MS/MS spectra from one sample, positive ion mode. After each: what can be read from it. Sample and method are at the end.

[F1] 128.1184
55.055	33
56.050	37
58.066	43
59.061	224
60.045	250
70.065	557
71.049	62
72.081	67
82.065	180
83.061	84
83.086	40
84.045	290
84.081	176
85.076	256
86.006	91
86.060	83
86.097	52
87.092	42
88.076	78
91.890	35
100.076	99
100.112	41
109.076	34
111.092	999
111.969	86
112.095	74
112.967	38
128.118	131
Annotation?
Ion C6H14N3+, likely [M+H]+ of C6H13N3; structure open. Estimated probability 0.78. RT 6.8 min.
Peak assignments: 58.066 = C3H8N+ | 59.061 = C2H7N2+ | 70.065 = C4H8N+ | 72.081 = C4H10N+ | 82.065 = C5H8N+ | 83.061 = C4H7N2+ | 84.081 = C5H10N+ | 85.076 = C4H9N2+ | 86.097 = C5H12N+ | 87.092 = C4H11N2+ | 111.092 = C6H11N2+ | 128.118 = precursor

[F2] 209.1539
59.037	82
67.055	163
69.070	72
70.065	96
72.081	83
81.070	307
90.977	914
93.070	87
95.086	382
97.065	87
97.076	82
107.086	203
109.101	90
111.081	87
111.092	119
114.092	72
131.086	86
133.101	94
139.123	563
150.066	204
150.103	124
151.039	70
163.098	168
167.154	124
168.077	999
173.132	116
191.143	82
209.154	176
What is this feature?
Tentative composition C13H21O2+. Much of the strong signal is not assigned to this ion. RT 7.0 min.

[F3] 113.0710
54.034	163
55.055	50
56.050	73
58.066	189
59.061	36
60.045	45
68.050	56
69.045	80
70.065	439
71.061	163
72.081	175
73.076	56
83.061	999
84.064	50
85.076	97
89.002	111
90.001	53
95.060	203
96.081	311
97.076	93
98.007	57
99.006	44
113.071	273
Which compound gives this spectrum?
Ion C5H9N2O+, likely [M+H]+ of C5H8N2O; structure open. Estimated probability 0.77. RT 7.1 min.
Peak assignments: 54.034 = C3H4N+ | 55.055 = C4H7+ | 56.050 = C3H6N+ | 58.066 = C3H8N+ | 60.045 = C2H6NO+ | 68.050 = C4H6N+ | 69.045 = C3H5N2+ | 70.065 = C4H8N+ | 71.061 = C3H7N2+ | 83.061 = C4H7N2+ | 85.076 = C4H9N2+ | 95.060 = C5H7N2+ | 113.071 = precursor

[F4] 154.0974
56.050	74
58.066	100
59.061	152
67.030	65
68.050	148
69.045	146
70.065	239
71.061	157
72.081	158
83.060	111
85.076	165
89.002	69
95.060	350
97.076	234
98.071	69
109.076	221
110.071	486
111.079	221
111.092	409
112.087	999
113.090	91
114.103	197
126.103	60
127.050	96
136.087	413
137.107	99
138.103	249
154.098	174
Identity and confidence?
Tentatively N-Acetylhistamine, CC(=O)NCCc1c[nH]cn1 (C7H11N3O, [M+H]+). Estimated probability 0.58. RT 8.0 min.
Peak assignments: 56.050 = C3H6N+ | 58.066 = C3H8N+ | 59.061 = C2H7N2+ | 67.030 = C3H3N2+ | 68.050 = C4H6N+ | 69.045 = C3H5N2+ | 70.065 = C4H8N+ | 71.061 = C3H7N2+ | 72.081 = C4H10N+ | 83.060 = C4H7N2+ | 85.076 = C4H9N2+ | 95.060 = C5H7N2+ | 97.076 = C5H9N2+ | 98.071 = C4H8N3+ | 109.076 = C6H9N2+ | 110.071 = C5H8N3+ | 111.092 = C6H11N2+ | 112.087 = C5H10N3+ | 126.103 = C6H12N3+ | 136.087 = C7H10N3+ | 154.098 = precursor
Ranked candidates for C7H11N3O [M+H]+: N-Acetylhistamine, CC(=O)NCCc1c[nH]cn1 0.58 | other 0.42

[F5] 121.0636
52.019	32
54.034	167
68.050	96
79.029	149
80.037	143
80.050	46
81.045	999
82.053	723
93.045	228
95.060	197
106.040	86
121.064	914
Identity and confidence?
Low-mass fragments fit 106.040 C5H4N3+, 93.045 C5H5N2+, 81.045 C4H5N2+, 79.029 C4H3N2+, 54.034 C3H4N+. No formula scored well. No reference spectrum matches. RT 8.0 min.

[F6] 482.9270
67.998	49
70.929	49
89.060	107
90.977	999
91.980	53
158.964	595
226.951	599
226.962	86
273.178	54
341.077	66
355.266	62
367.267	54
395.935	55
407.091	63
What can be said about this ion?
Likely inorganic or metal-containing ion. Estimated probability 0.80. RT 8.3 min.

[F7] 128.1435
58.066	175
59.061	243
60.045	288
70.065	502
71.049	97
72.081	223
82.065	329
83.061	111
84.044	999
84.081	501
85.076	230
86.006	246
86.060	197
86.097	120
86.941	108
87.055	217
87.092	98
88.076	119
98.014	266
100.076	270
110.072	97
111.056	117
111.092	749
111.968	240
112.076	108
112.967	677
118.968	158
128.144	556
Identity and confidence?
Tentative composition C8H18N+. This scan alone may not settle the call. Much of the strong signal is not assigned to this ion. RT 8.3 min.

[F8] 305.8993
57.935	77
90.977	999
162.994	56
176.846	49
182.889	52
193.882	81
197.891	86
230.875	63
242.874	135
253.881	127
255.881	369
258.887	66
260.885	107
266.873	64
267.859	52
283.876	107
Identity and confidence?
Likely inorganic or metal-containing ion. Estimated probability 0.80. RT 8.4 min.

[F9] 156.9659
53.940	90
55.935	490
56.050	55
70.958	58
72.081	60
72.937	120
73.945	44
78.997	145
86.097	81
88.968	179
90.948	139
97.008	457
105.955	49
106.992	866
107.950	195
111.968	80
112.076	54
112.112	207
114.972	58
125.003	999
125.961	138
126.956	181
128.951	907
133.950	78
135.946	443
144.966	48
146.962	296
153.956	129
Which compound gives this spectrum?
Likely inorganic or metal-containing ion. Estimated probability 0.80. RT 9.0 min.

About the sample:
Source: Bifidobacterium longum
Instrument: Q Exactive
Preparation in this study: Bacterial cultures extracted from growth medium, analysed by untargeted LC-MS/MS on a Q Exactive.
Material: bacterial culture
Strain: G000007525 | Bifidobacterium longum subsp. longum 44B
Treatment: bile acids added
Time: 72 h
Study: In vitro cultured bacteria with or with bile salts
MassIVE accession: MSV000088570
